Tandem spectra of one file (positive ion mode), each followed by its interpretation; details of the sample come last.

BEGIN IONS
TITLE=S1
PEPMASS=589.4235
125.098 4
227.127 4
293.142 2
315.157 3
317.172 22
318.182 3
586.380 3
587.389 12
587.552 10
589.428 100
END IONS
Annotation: No confident formula. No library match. tR 8.6 min.

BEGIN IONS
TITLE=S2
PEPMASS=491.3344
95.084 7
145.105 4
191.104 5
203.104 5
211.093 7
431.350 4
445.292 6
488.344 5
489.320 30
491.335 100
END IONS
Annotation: Neutral losses: C2H6O to 445.292. Peaks explained: 445.292 C25H42NaO5+, 211.093 C9H16NaO4+, 203.104 C11H16NaO2+, 191.104 C10H16NaO2+. Ion formula probably C27H48NaO6+. tR 8.7 min.

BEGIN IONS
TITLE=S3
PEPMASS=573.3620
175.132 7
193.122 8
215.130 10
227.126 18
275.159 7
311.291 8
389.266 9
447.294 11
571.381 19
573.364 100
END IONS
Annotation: No confident formula. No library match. tR 8.7 min.

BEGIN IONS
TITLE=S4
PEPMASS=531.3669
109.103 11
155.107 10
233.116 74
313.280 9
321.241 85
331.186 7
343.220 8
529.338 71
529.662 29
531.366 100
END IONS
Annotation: Ion C30H52NaO6+, likely [M+Na]+ of C30H52O6; structure open. This scan alone may not settle the call. Estimated probability 0.72. tR 8.8 min.

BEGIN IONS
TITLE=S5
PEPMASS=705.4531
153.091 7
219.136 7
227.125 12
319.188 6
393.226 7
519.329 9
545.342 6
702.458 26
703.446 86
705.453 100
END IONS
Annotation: By mass alone: 153.091 C9H13O2+. No confident formula. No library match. tR 8.7 min.

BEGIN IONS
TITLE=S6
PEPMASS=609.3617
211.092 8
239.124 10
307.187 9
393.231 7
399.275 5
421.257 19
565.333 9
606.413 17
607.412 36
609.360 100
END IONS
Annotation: No confident formula. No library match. tR 8.6 min.

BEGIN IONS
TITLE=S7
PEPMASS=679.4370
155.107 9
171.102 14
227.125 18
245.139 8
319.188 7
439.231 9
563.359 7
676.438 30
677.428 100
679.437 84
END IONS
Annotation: By mass alone: 171.102 C9H15O3+, 155.107 C9H15O2+. No confident formula. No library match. tR 8.4 min.

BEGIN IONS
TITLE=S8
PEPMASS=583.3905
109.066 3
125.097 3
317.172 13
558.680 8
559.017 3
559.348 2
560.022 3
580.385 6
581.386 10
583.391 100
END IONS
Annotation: No confident formula. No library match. tR 8.7 min.

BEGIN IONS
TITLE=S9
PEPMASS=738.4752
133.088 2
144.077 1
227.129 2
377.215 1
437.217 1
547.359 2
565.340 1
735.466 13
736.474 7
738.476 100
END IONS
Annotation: By mass alone: 144.077 C5H10N3O2+. No confident formula. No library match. tR 8.8 min.

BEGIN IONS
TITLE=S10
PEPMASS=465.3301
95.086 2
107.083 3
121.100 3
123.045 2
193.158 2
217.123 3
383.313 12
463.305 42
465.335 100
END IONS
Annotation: By mass alone: 121.100 C9H13+, 95.086 C7H11+. No confident formula. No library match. tR 8.4 min.

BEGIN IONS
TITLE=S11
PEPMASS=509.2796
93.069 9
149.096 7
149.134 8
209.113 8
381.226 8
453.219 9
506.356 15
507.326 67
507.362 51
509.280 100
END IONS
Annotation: Ion formula probably C29H43NaO4P+. Another ion of the same compound would help confirm this. tR 8.3 min.

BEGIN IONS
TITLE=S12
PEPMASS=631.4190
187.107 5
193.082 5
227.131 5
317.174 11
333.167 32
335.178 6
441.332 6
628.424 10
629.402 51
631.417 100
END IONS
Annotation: No confident formula. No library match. tR 8.7 min.

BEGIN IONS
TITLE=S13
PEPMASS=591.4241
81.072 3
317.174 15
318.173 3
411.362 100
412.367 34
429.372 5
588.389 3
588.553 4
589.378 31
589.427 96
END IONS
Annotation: Neutral losses: C6H12O6 to 411.362. Fragment formulas: 429.372 C29H49O2+, 411.362 C29H47O+, 317.174 C19H25O4+. Ion C35H59O7+, likely [M+H]+ of C35H58O7; structure open. Estimated probability 0.89. tR 8.5 min.
Ranked candidates for C35H58O7 [M+H]+: CCC(CCC(C)C1CCC2C3C(=O)C=C4CC(OC5OC(CO)C(O)C(O)C5O)CCC4(C)C3CCC12C)C(C)C, p=0.47 | other, p=0.53

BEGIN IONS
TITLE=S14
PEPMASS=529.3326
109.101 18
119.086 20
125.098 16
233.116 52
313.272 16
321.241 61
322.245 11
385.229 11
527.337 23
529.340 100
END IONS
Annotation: By mass alone: 119.086 C9H11+, 109.101 C8H13+. No confident formula. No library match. tR 8.8 min.

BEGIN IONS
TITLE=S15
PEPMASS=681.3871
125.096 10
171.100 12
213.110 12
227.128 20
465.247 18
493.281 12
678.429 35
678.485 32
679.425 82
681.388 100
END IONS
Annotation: By mass alone: 125.096 C8H13O+. No confident formula. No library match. tR 8.2 min.

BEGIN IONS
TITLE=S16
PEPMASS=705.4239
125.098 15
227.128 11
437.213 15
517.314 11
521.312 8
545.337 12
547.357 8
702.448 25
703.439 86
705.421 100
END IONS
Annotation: No confident formula. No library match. tR 8.2 min.

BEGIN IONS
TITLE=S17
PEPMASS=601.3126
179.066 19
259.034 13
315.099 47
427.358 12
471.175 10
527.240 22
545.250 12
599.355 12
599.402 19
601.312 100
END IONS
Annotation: Neutral losses: C4H8 to 545.250. Ion C28H51NaO10P+, likely [M+Na]+ of C28H51O10P; structure open. This scan alone may not settle the call. Estimated probability 0.79. tR 8.8 min.

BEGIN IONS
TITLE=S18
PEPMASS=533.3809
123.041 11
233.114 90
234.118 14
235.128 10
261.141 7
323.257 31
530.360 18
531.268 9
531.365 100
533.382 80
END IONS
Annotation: Fragment formulas: 323.257 C20H35O3+, 233.114 C12H18NaO3+, 123.041 C5H8NaO2+. Ion formula probably C30H54NaO6+. tR 8.6 min.

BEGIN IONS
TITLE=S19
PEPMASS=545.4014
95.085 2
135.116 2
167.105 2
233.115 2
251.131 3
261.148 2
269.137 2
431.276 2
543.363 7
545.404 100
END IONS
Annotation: By mass alone: 95.085 C7H11+. No confident formula. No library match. tR 8.6 min.

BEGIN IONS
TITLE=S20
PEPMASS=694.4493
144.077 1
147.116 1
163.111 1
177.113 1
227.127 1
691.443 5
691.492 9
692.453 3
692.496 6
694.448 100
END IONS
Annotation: By mass alone: 147.116 C11H15+. No confident formula. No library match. tR 8.9 min.

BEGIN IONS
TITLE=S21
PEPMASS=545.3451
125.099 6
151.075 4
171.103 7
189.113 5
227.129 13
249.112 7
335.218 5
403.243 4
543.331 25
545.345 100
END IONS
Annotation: Main product ions: 403.243 C22H36NaO5+, 335.218 C18H32NaO4+, 249.112 C14H17O4+, 189.113 C9H17O4+. Ion formula probably C30H50NaO7+. tR 8.3 min.

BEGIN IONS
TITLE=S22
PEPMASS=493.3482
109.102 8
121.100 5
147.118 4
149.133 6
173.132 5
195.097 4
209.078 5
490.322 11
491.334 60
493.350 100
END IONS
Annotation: By mass alone: 173.132 C13H17+, 149.133 C11H17+, 121.100 C9H13+. No confident formula. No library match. tR 8.4 min.

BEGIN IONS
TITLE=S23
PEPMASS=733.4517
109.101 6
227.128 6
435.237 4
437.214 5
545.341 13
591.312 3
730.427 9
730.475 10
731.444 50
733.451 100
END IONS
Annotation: By mass alone: 109.101 C8H13+. No confident formula. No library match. tR 8.6 min.

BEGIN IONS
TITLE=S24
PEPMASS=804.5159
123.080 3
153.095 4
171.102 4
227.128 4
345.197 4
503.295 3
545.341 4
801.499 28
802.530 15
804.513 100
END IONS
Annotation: By mass alone: 171.102 C9H15O3+. No confident formula. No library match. tR 8.8 min.

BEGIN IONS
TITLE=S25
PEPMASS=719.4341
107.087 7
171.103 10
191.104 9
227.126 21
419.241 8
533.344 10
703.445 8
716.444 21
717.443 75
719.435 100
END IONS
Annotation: No confident formula. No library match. tR 8.2 min.

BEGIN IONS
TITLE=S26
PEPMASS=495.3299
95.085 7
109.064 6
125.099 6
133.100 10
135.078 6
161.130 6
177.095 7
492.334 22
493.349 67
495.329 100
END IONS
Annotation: By mass alone: 133.100 C10H13+, 95.085 C7H11+. No confident formula. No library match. tR 8.6 min.

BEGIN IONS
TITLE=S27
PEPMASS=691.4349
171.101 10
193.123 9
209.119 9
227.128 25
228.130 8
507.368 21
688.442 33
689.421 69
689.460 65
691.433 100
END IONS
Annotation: No confident formula. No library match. tR 8.5 min.

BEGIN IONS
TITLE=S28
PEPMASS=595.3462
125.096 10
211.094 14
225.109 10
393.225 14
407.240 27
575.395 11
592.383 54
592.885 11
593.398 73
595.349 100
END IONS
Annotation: By mass alone: 125.096 C8H13O+. No confident formula. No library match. tR 8.3 min.

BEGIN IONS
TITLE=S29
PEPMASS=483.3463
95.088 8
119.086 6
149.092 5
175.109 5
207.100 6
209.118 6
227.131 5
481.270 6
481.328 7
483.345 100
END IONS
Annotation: Ion formula probably C31H47O4+. This scan alone may not settle the call. tR 8.5 min.

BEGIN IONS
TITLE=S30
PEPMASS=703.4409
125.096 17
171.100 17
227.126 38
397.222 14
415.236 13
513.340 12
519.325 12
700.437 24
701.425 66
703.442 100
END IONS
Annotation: By mass alone: 125.096 C8H13O+. No confident formula. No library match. tR 8.4 min.

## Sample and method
Organism or sample type: Homo sapiens
Mass spectrometer: maXis
Study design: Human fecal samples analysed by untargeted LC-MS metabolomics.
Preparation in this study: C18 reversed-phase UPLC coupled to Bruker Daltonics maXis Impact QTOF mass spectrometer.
This injection: material: feces; method: C18 reversed-phase UPLC, Bruker maXis Impact QTOF
Data set: ONR - Human- QTOF
